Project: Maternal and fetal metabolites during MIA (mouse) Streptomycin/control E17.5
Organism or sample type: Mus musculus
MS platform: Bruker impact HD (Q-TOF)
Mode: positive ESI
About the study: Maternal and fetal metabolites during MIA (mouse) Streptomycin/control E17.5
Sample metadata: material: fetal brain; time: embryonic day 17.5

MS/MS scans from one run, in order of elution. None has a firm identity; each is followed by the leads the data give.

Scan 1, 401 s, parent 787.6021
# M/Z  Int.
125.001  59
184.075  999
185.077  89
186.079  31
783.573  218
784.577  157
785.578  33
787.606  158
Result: Best ion formula, uncertain: C44H85NO8P+. What was isolated is the M+1 isotope of that ion. Confidence 0.68.

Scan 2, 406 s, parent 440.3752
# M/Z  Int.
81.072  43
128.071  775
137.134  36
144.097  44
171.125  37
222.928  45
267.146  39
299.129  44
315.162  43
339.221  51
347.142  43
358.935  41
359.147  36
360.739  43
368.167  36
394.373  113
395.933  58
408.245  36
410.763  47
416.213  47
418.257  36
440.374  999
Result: Best ion formula, uncertain: C26H50NO4+. Confidence 0.78.
Peak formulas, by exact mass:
440.374 = precursor
394.373 = C25H48NO2+
137.134 = C10H17+
128.071 = C6H10NO2+
81.072 = C6H9+

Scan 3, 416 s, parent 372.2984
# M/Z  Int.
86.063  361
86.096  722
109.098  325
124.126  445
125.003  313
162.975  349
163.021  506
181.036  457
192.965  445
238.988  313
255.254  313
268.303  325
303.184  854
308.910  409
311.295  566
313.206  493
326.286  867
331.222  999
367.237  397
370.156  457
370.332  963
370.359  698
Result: Small ions: 86.096 C5H12N+. Often a marker: 86.096 (leucine or isoleucine immonium); isomers are possible. No formula scored well. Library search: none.

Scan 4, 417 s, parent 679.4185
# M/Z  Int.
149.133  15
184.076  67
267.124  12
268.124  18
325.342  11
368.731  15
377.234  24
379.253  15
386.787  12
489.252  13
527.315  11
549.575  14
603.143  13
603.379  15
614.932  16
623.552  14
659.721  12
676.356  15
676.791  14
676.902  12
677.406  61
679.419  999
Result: Tentative formulas, best first: C41H59O8+, score 0.12. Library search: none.

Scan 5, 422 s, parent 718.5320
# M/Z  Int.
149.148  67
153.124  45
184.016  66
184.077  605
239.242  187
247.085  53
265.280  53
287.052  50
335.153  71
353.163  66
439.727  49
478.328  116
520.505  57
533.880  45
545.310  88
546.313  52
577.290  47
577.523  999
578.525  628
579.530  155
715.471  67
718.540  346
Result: Best ion formula, uncertain: C39H77NO8P+. Confidence 0.58.
Peak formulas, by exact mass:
718.540 = precursor
577.523 = C37H69O4+
478.328 = C24H49NO6P+
184.016 = C7H7NO3P+

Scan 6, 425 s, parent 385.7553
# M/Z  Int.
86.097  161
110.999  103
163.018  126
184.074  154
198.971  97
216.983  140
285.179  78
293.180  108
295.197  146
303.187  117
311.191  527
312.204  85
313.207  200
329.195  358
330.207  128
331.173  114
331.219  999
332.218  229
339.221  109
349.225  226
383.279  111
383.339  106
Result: Small ions: 86.097 C5H12N+. No formula scored well. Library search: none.

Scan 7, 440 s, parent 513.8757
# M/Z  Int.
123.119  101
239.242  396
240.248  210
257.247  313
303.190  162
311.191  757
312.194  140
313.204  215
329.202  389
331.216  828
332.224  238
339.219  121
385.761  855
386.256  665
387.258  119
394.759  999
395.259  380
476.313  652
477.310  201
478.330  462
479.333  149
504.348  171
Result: Small ions: 123.119 C9H15+. No formula scored well. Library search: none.

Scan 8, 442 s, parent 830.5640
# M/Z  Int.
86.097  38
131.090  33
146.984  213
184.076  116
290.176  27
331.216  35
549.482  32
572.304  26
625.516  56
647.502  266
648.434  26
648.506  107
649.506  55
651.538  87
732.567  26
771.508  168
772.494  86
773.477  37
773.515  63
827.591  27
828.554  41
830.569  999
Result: Probably PC 38:5, C46H82NO8P, as [M+Na]+. Confidence 0.86.
Peak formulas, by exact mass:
830.569 = precursor
773.515 = C43H75NaO8P+
772.494 = C42H72NNaO8P+
648.434 = C35H64NNaO6P+
86.097 = C5H12N+

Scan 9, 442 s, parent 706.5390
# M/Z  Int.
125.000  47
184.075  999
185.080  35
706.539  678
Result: Probably PC 30:0, C38H76NO8P, as [M+H]+. Confidence 0.88.
Peak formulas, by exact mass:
706.539 = precursor
125.000 = C2H6O4P+

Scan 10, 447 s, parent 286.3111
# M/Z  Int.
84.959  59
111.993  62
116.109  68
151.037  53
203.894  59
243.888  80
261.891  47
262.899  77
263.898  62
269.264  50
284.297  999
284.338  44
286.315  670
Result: Tentative formulas, best first: C18H40NO+, score 0.14. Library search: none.

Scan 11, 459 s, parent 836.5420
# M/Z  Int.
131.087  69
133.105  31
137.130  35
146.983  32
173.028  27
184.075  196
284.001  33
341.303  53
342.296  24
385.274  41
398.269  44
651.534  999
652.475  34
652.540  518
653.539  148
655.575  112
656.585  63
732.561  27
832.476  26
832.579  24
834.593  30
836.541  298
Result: Ion formula C46H79NO10P+; adduct and structure open.

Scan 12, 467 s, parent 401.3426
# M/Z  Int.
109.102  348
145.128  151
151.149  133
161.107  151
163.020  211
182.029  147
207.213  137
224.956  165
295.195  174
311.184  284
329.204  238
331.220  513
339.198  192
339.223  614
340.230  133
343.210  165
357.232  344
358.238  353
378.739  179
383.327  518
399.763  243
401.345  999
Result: Best ion formula, uncertain: C27H45O2+. A better scan would help confirm this. Much of the strong signal is not assigned to this ion.

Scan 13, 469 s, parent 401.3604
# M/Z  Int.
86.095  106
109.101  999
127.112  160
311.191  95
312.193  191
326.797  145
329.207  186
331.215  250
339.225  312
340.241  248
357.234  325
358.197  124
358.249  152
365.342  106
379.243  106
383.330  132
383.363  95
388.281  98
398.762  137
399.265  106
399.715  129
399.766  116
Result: Precursor loses 2 H2O to 365.342. Small ions: 86.095 C5H12N+. No formula scored well. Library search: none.

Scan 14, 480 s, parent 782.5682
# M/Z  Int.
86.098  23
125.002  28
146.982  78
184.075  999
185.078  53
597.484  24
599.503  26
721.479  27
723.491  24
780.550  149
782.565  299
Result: Best ion formula, uncertain: C44H81NO8P+. Class: Glycerophospholipids. Confidence 0.70.
Peak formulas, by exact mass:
184.075 = C5H15NO4P+

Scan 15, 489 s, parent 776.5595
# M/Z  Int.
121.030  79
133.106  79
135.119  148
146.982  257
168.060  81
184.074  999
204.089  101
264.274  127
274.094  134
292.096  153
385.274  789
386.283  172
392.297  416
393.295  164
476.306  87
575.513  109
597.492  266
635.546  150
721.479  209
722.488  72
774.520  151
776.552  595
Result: Precursor loses C2H8NO4P to 635.546. Small ions: 135.119 C10H15+. No formula scored well. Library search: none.

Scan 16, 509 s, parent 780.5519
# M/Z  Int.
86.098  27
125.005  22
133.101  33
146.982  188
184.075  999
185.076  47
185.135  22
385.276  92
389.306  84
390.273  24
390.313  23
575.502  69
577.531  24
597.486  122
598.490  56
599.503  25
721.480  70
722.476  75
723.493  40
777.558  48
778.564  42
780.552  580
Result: Best ion formula, uncertain: C42H80NNaO8P+. Class: Glycerophospholipids. Confidence 0.62.
Peak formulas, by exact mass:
780.552 = precursor
723.493 = C39H73NaO8P+
722.476 = C38H70NNaO8P+
721.480 = C39H71NaO8P+
146.982 = C2H5NaO4P+

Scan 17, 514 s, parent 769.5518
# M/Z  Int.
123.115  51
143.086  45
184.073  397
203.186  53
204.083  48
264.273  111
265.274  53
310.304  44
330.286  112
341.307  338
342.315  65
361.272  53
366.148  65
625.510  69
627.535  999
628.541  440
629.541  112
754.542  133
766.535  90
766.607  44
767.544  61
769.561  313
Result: Best ion formula, uncertain: C42H78N2O8P+.

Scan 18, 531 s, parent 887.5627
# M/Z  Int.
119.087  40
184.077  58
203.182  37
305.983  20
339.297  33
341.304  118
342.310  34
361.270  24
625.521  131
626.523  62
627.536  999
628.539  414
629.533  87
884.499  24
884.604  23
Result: Tentatively the lipid PI 38:4 (C47H83O13P, [M+H]+). Confidence 0.51.
Peak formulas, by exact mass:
341.304 = C21H41O3+

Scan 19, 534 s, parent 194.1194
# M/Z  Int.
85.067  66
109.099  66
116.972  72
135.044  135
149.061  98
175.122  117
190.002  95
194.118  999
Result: Best ion formula, uncertain: C11H16NO2+. A better scan would help confirm this.

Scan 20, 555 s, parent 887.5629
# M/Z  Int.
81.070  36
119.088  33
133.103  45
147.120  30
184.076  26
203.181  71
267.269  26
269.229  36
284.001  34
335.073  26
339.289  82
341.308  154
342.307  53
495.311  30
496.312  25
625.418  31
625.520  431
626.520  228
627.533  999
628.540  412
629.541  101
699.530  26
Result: Tentatively the lipid PI 38:4 (C47H83O13P, [M+H]+). Confidence 0.51.
Peak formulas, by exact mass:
341.308 = C21H41O3+
339.289 = C21H39O3+
203.181 = C15H23+
133.103 = C10H13+

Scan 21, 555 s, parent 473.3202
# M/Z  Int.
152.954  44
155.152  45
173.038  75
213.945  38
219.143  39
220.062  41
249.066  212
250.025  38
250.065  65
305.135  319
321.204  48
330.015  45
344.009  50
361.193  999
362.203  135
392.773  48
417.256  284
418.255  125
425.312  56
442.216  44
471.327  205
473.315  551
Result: Precursor loses C4H8 to 417.256. Tentative formulas, best first: C28H45N2O2S+, score 0.09. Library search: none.

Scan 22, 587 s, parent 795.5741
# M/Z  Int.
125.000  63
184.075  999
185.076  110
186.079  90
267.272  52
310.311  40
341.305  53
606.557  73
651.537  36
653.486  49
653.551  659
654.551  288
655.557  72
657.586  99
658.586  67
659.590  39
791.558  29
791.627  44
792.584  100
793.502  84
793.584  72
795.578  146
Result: Best ion formula, uncertain: C45H81NO8P+. What was isolated is the M+1 isotope of that ion. Confidence 0.81.
